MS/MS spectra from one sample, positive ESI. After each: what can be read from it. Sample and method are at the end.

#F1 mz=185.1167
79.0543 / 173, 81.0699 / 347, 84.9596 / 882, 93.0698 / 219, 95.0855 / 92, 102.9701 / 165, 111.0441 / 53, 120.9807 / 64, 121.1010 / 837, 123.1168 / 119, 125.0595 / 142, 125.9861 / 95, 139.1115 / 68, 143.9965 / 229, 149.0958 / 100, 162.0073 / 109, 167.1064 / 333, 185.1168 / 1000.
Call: Ion C10H17O3+, likely [M+H]+ of C10H16O3; structure open. tR 2.9 min.

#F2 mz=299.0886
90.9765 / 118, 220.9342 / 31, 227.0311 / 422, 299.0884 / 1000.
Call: Best ion formula, uncertain: C15H16NaO5+. tR 2.8 min.

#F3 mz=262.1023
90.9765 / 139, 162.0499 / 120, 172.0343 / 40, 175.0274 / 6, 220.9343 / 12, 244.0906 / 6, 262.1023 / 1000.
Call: Formula candidates: C11H21NO2PS+ 0.13. tR 3.4 min.

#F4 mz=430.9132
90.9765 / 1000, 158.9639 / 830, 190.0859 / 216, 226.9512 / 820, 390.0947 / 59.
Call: Likely salt cluster ion: C6H6O12Na7+. tR 3.2 min.

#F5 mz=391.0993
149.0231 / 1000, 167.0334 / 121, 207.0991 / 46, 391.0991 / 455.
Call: Formula candidates: C17H20NaO9+ 0.65. Top candidate: [M+Na]+ of C17H20O9. tR 2.9 min.

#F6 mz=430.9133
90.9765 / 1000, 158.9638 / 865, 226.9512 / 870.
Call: Likely salt cluster ion: C6H6O12Na7+. tR 2.3 min.

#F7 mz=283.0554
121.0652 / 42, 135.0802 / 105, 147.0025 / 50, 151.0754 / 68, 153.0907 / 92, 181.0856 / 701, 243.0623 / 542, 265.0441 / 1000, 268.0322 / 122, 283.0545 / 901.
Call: Mass differences fit H2O to 265.0441. tR 3.0 min.

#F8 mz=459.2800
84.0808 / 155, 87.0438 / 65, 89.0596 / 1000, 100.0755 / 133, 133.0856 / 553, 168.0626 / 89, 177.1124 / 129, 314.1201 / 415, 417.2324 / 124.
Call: Mass differences fit C3H6 to 417.2324. tR 3.1 min.

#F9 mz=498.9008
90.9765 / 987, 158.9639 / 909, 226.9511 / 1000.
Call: Likely salt cluster ion: C7H3O10F6Na6+. tR 2.7 min.

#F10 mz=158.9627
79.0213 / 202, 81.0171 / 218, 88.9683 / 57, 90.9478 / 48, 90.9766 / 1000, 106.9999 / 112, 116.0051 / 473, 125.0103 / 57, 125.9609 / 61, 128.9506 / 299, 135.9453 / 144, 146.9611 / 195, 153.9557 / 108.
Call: Likely inorganic or metal-containing ion. tR 2.1 min.

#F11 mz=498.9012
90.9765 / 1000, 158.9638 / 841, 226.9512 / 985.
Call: Likely salt cluster ion: C7H3O10F6Na6+. tR 3.3 min.

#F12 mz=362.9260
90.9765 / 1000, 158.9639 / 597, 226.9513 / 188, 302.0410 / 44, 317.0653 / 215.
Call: Likely salt cluster ion: C5H5O10Na6+. tR 3.2 min.

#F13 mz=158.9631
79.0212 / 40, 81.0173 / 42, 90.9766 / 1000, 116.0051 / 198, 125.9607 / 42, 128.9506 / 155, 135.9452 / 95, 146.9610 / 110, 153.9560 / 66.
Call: Likely inorganic or metal-containing ion. tR 3.3 min.

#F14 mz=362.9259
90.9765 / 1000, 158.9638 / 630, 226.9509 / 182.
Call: Likely salt cluster ion: C5H5O10Na6+. tR 2.3 min.

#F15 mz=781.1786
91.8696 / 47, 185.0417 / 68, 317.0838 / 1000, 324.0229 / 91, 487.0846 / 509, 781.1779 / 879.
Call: Tentatively O=c1c(OC2OC(CO)C(O)C(O)C2OC2OCC(O)C(O)C2O)c(-c2ccc(O)c(O)c2)oc2cc(OC3OC(CO)C(O)C(O)C3O)cc(O)c12 or a related isomer (C32H38O21, [M+Na]+). Likely class: Flavonoids. tR 3.1 min.
Ranked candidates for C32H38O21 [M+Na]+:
  O=c1c(OC2OC(CO)C(O)C(O)C2OC2OCC(O)C(O)C2O)c(-c2ccc(O)c(O)c2)oc2cc(OC3OC(CO)C(O)C(O)C3O)cc(O)c12, p=12%
  Peltatoside 7-O-beta-glucopyranoside, O=c1c(OC2OC(COC3OCC(O)C(O)C3O)C(O)C(O)C2O)c(-c2ccc(O)c(O)c2)oc2cc(OC3OC(CO)C(O)C(O)C3O)cc(O)c12, p=3%
  other, p=85%

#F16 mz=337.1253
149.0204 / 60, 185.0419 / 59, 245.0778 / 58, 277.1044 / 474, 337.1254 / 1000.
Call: Ion C15H22NaO7+, likely [M+Na]+ of C15H22O7; structure open. tR 2.5 min.

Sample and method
Acquired on: Q Exactive
Treatment: post-column sodium acetate
Material: NIH natural product standard mixture
Project: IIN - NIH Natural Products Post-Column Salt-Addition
